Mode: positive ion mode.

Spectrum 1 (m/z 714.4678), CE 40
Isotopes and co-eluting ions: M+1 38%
{"data": [[72.0443, 19.2, "C3H6NO+"], [107.0490, 14.3, "C7H7O+ hydroxybenzyl"], [141.0656, 21.2, "C6H9N2O2+"], [149.0596, 3.6], [159.0762, 100.0, "C6H11N2O3+"], [163.1115, 9.1, "C11H15O+"], [205.1225, 2.8], [219.1737, 8.5, "C15H23O+"], [307.1284, 24.8, "C15H19N2O5+"], [363.1909, 4.8, "C19H27N2O5+"], [473.1121, 3.1], [473.1912, 86.7, "C24H29N2O8+"], [473.2702, 2.3], [529.2535, 10.3, "C28H37N2O8+ (loss of C12H27N)"]]}
Assignment: Likely Antioxidant 697, CC(C)(C)c1cc(CCC(=O)OCCNC(=O)C(=O)NCCOC(=O)CCc2cc(C(C)(C)C)c(O)c(C(C)(C)C)c2)cc(C(C)(C)C)c1O (C40H60N2O8, [M+NH4]+). Elutes at 133 s.
Chance of each structure for C40H60N2O8 [M+NH4]+: Antioxidant 697, CC(C)(C)c1cc(CCC(=O)OCCNC(=O)C(=O)NCCOC(=O)CCc2cc(C(C)(C)C)c(O)c(C(C)(C)C)c2)cc(C(C)(C)C)c1O, p=87%; none of these, p=13%

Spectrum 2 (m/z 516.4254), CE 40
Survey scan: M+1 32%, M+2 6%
{"data": [[51.8991, 9.7], [57.0699, 60.9, "C4H9+"], [109.1008, 15.6, "C8H13+"], [117.9558, 11.6], [127.1116, 23.5, "C8H15O+"], [158.9262, 10.6], [220.2592, 13.0], [316.3930, 13.3], [327.2524, 57.1, "C19H35O4+ (loss of C10H23NO2)"], [355.2822, 100.0]]}
Assignment: Composition C29H58NO6+; not identified further. Likely class: Glycerolipids. Elutes at 129 s.

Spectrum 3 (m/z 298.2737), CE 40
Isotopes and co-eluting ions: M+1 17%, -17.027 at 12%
{"data": [[55.0544, 12.7, "C4H7+"], [57.0700, 24.9, "C4H9+"], [67.0543, 15.6, "C5H7+"], [69.0698, 33.8, "C5H9+"], [71.0855, 16.4, "C5H11+"], [73.0468, 19.4], [81.0697, 33.9, "C6H9+"], [83.0853, 31.8, "C6H11+"], [95.0854, 35.0, "C7H11+"], [97.1012, 32.5, "C7H13+"], [107.0859, 9.7, "C8H11+ (loss of C10H25NO2)"], [109.1010, 23.3, "C8H13+ (loss of C10H23NO2)"], [111.1168, 18.8, "C8H15+ (loss of C10H21NO2)"], [121.1013, 11.4, "C9H13+ (loss of C9H23NO2)"], [136.0617, 35.9], [149.1327, 11.7, "C11H17+ (loss of C7H19NO2)"], [226.0430, 12.3], [256.2618, 14.6], [257.2665, 100.0], [263.2368, 18.0, "C18H31O+ (loss of H2O + NH3)"], [267.0002, 12.7], [267.9988, 43.6], [280.2625, 10.6, "C18H34NO+ (loss of H2O)"], [281.2462, 18.0, "C18H33O2+ (loss of NH3)"], [282.0515, 22.4], [283.0300, 9.7], [284.0302, 58.0], [298.2732, 50.7, "precursor"]]}
Assignment: Composition C18H36NO2+; not identified further. Elutes at 130 s.

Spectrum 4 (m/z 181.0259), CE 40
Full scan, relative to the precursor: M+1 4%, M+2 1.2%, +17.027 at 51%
{"data": [[53.0385, 0.8, "C4H5+ (loss of CH5O5P)"], [55.0543, 6.8, "C4H7+ (loss of CH3O5P)"], [65.0387, 1.6, "C5H5+ (loss of H5O5P)"], [71.0490, 4.5, "C4H7O+ (loss of CH3O4P)"], [83.0490, 17.8, "C5H7O+ (loss of H3PO4)"], [98.9840, 9.7, "H4O4P+ (loss of C5H6O)"], [110.9837, 0.8, "CH4O4P+ (loss of C4H6O)"], [151.0151, 5.5, "C4H8O4P+ (loss of CH2O)"], [181.0258, 100.0, "precursor"]]}
Assignment: Likely formula C5H9O5P ([M+H]+, ion C5H10O5P+). Elutes at 130 s.
Chance of each structure for C5H9O5P [M+H]+: O=P12OCC(CO)(CO1)CO2, p=16%; O=P1(O)OCC2(COC2)CO1 (in silico), p=6%; none of these, p=78%

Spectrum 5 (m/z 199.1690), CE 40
{"data": [[55.0544, 15.1, "C4H7+ (loss of C8H16O2)"], [57.0698, 2.9], [67.0542, 3.7], [69.0698, 85.0, "C5H9+ (loss of C7H14O2)"], [71.0490, 25.8, "C4H7O+ (loss of C8H16O)"], [74.0964, 5.5], [75.9356, 3.0], [81.0702, 3.3], [83.0490, 26.7, "C5H7O+ (loss of C7H16O)"], [83.0857, 8.9, "C6H11+ (loss of C6H12O2)"], [84.0526, 4.4], [95.0855, 3.0], [98.0962, 4.7], [98.9840, 100.0], [101.0597, 4.2, "C5H9O2+ (loss of C7H14)"], [106.0315, 2.8], [107.0855, 3.1], [111.0440, 4.3], [111.1166, 64.8, "C8H15+ (loss of C4H8O2)"], [116.9619, 7.3], [121.1009, 4.4, "C9H13+ (loss of C3H10O2)"], [134.9726, 4.9], [141.1068, 8.6], [151.0159, 4.2], [158.1544, 7.5], [181.0254, 16.6], [181.1385, 11.9], [182.0293, 52.9]]}
Assignment: Composition C12H23O2+; not identified further. Another ion of the same compound would help confirm this. The spectrum may be mixed. Elutes at 127 s.

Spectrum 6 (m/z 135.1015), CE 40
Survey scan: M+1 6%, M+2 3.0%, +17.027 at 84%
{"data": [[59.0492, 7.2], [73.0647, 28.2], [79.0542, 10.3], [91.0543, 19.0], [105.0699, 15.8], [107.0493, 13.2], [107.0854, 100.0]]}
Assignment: Likely formula C6H14O3 ([M+H]+, ion C6H15O3+). Much of the strong signal is not assigned to this ion. Elutes at 131 s.

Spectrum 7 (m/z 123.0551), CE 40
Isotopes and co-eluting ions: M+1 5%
{"data": [[78.0336, 2.0, "C5H4N+ (loss of CH3NO)"], [80.0493, 15.1, "C5H6N+ (loss of HNCO)"], [96.0445, 2.8, "C5H6NO+ (loss of HCN)"], [106.0286, 1.4, "C6H4NO+ (loss of NH3)"], [123.0551, 100.0, "precursor"]]}
Assignment: Likely Nicotinamide, NC(=O)c1cccnc1 (C6H6N2O, [M+H]+). Likely class: Pyridines and derivatives. Elutes at 129 s.
Chance of each structure for C6H6N2O [M+H]+: Nicotinamide, NC(=O)c1cccnc1, p=71%; none of these, p=29%

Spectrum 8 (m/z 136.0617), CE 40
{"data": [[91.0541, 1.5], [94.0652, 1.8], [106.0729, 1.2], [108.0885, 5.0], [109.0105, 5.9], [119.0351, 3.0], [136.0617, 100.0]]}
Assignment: Composition C5H6N5+; not identified further. The spectrum may be mixed. Elutes at 127 s.

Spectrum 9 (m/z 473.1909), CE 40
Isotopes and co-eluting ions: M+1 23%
{"data": [[59.0605, 3.9], [72.0443, 31.0, "C3H6NO+"], [107.0490, 46.9, "C7H7O+"], [141.0661, 18.3, "C6H9N2O2+"], [159.0763, 100.0, "C6H11N2O3+"], [207.1001, 2.1], [307.1281, 37.1, "C15H19N2O5+ (loss of C9H10O3)"], [325.1366, 3.4], [455.1789, 4.2]]}
Assignment: Likely formula C24H28N2O8 ([M+H]+, ion C24H29N2O8+). Elutes at 126 s.
Chance of each structure for C24H28N2O8 [M+H]+: O=C(CCc1ccc(O)cc1)OCCNC(=O)C(=O)NCCOC(=O)CCc1ccc(O)cc1 (in silico), p=20%; none of these, p=80%

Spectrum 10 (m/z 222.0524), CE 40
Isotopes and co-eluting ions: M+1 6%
{"data": [[55.0544, 3.0], [71.0492, 2.2], [83.0490, 9.2, "C5H7O+ (loss of C2H6NO4P)"], [98.9840, 4.5, "H4O4P+ (loss of C7H9NO)"], [181.0258, 100.0, "C5H10O5P+ (loss of C2H3N)"], [199.0363, 2.4]]}
Assignment: Tentative composition C7H13NO5P+. Elutes at 133 s.

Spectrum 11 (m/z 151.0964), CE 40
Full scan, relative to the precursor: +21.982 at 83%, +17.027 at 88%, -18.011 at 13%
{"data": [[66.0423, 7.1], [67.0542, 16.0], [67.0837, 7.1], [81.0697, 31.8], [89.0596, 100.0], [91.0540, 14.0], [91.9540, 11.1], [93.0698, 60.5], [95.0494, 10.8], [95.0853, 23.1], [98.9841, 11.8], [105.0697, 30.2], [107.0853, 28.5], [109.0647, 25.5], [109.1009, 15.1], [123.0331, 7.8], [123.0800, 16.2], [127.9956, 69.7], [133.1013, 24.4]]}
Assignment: Tentatively Triethylene glycol, OCCOCCOCCO or a related isomer (C6H14O4, [M+H]+). Much of the strong signal is not assigned to this ion. Elutes at 131 s.

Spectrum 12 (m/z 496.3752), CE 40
{"data": [[57.0701, 2.6], [60.0808, 8.9, "C3H10N+"], [71.0490, 3.4], [71.0729, 3.6], [83.0491, 3.6], [86.0962, 37.5, "C5H12N+"], [98.9840, 17.2, "H4O4P+"], [104.1068, 70.2, "C5H14NO+"], [124.9997, 22.9, "C2H6O4P+"], [184.0731, 100.0, "C5H15NO4P+"], [199.0363, 31.0, "C5H12O6P+"], [304.2859, 3.1], [313.2724, 2.0], [451.3164, 4.0, "C23H48O6P+ (loss of C2H7N)"], [478.3289, 6.4]]}
Assignment: A weak lead: LPC O-17:0, C25H54NO6P, [M+H]+. The spectrum may be mixed. Elutes at 129 s.

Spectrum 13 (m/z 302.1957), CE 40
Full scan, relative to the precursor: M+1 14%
{"data": [[62.0602, 3.2, "C2H8NO+"], [76.0316, 2.8], [77.9246, 2.6], [81.0698, 11.4, "C6H9+"], [84.0805, 9.4, "C5H10N+"], [85.0647, 5.5, "C5H9O+"], [95.0852, 3.3, "C7H11+"], [101.0226, 4.4, "C4H5O3+"], [102.0912, 68.2, "C5H12NO+"], [123.1168, 19.0, "C9H15+ (loss of C6H13NO5)"], [145.0495, 14.1, "C6H9O4+ (loss of C9H19NO)"], [158.8940, 2.4], [162.0756, 8.9, "C6H12NO4+ (loss of C9H16O)"], [190.2062, 2.6], [202.1074, 21.5, "C9H16NO4+ (loss of C6H12O)"], [214.0632, 4.7], [302.1957, 100.0, "precursor"]]}
Assignment: Tentatively CC1(C)CC(OC(=O)CCC(=O)O)CC(C)(C)N1CCO or a related isomer (C15H27NO5, [M+H]+). Elutes at 131 s.
Chance of each structure for C15H27NO5 [M+H]+: CC1(C)CC(O)CC(C)(C)N1CCOC(=O)CCC(=O)O, p=30%; CC1(C)CC(OC(=O)CCC(=O)O)CC(C)(C)N1CCO, p=30%; none of these, p=40%

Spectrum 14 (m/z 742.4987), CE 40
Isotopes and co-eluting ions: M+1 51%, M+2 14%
{"data": [[52.9739, 9.0], [72.0441, 10.5, "C3H6NO+"], [107.0495, 15.9, "C7H7O+"], [141.0658, 13.7, "C6H9N2O2+"], [159.0769, 72.5, "C6H11N2O3+"], [223.0371, 10.7], [231.8096, 14.5], [243.9509, 9.7], [307.1285, 26.1, "C15H19N2O5+"], [473.1906, 100.0, "C24H29N2O8+"], [529.2542, 21.4, "C28H37N2O8+"], [655.6884, 9.5], [742.4973, 52.0, "precursor"]]}
Assignment: Tentative composition C42H68N3O8+. Elutes at 133 s.

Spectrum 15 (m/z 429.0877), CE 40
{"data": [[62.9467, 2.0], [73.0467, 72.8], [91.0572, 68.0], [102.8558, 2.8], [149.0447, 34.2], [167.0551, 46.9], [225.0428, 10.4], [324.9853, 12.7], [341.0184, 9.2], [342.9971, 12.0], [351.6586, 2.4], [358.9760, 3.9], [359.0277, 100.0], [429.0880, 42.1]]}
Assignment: Likely siloxane background ion. Elutes at 130 s.

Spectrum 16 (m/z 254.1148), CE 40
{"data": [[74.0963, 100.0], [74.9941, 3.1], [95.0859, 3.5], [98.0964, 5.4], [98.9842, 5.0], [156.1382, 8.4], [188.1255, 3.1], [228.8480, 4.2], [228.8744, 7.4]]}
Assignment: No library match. Formula candidates: C9H21NO5P+ (score 0.69, explains 70%). If C9H21NO5P+: assigned ions: 156.1382 C9H18NO+, 98.9842 H4O4P+, 98.0964 C6H12N+, 74.0963 C4H12N+. Elutes at 131 s.

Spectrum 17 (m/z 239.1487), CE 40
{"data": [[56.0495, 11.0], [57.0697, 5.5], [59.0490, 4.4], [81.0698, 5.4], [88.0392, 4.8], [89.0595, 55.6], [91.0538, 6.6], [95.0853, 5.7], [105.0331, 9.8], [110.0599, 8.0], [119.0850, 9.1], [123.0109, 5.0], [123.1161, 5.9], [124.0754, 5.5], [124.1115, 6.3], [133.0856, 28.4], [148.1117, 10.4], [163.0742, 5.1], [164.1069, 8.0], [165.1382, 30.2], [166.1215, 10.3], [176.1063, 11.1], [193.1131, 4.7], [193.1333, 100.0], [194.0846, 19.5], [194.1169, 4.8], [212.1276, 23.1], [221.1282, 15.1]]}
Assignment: Tentative composition C10H23O6+. The call may need more than this one scan. The spectrum may be mixed. Elutes at 131 s.

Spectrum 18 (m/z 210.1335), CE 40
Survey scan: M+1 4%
{"data": [[57.0335, 4.5, "C3H5O+ (loss of C5H15NO4)"], [58.0652, 3.8], [59.0491, 2.8], [70.0651, 16.1, "C4H8N+ (loss of C4H12O5)"], [72.0805, 4.7, "C4H10N+ (loss of C4H10O5)"], [88.0755, 40.6, "C4H10NO+ (loss of C4H10O4)"], [97.0756, 2.4], [98.0963, 14.0, "C6H12N+ (loss of C2H8O5)"], [100.1117, 3.4], [106.0862, 100.0, "C4H12NO2+ (loss of C4H8O3)"], [107.0485, 5.7, "C7H7O+ (loss of CH13NO4)"], [111.0911, 6.1], [116.1064, 7.4, "C6H14NO+ (loss of C2H6O4)"], [118.0860, 19.1, "C5H12NO2+ (loss of C3H8O3)"], [135.0800, 2.9], [139.1228, 38.8], [167.1538, 3.1], [182.1163, 3.6], [192.1214, 3.8], [192.1386, 2.9], [210.1322, 95.7, "precursor"]]}
Assignment: Likely bis-tris, OCCN(CCO)C(CO)(CO)CO or a close isomer (C8H19NO5, [M+H]+). Likely class: Organonitrogen compounds. Elutes at 133 s.
Chance of each structure for C8H19NO5 [M+H]+: bis-tris, OCCN(CCO)C(CO)(CO)CO, p=42%; none of these, p=58%

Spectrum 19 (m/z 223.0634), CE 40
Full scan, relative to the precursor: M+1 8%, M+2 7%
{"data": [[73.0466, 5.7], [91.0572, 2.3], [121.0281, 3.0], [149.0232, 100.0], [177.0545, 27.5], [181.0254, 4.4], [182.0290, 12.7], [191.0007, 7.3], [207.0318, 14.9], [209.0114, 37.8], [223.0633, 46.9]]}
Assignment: Reads as calcium adduct ion (CaC10H15O3+). Elutes at 133 s.

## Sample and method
Acquired on: Thermo Q Exactive HF-X Orbitrap
Sample: run type: pooled QC; method: data-dependent MS/MS, positive mode; material: Brain; chromatography: HILIC; SeQuant ZIC- pHILIC (150 x 2.1mm,5um)
Dataset: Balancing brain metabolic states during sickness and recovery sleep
